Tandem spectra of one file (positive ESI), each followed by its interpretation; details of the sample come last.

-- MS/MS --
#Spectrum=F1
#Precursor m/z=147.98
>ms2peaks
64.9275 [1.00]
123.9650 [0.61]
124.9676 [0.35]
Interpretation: Likely inorganic or metal-containing ion. tR 5.4 min.

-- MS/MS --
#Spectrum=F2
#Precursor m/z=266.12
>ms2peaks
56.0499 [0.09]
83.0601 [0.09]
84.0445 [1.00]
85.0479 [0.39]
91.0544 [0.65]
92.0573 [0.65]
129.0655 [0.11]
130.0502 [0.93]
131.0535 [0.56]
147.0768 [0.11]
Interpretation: Fragments with one fitting formula: 91.0544 C7H7+, 84.0445 C4H6NO+, 56.0499 C3H6N+. Possible markers: 91.0544 (benzyl or tropylium), 84.0445 (glutamate or glutamine fragment). tR 5.4 min.

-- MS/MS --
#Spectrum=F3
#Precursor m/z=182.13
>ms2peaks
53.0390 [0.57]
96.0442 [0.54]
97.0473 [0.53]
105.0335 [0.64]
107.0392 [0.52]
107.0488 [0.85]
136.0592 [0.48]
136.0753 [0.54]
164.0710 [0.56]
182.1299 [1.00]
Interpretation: Fragments with one fitting formula: 136.0753 C8H10NO+, 107.0488 C7H7O+, 96.0442 C5H6NO+, 53.0390 C4H5+. Possible markers: 136.0753 (tyrosine immonium). tR 5.5 min.

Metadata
Source: Homo sapiens
Instrument: Q Exactive
Study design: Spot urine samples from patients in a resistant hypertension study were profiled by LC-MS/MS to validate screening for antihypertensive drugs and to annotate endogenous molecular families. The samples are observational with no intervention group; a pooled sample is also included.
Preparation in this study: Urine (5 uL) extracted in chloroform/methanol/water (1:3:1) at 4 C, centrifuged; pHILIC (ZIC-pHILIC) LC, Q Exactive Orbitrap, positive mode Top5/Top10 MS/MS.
Smoking: ExSmoker
Method: pHILIC, Q Exactive, positive mode MS/MS
Material: urine
Extract: chloroform/methanol/water (1:3:1)
Clinical group: resistant hypertension patients
Project: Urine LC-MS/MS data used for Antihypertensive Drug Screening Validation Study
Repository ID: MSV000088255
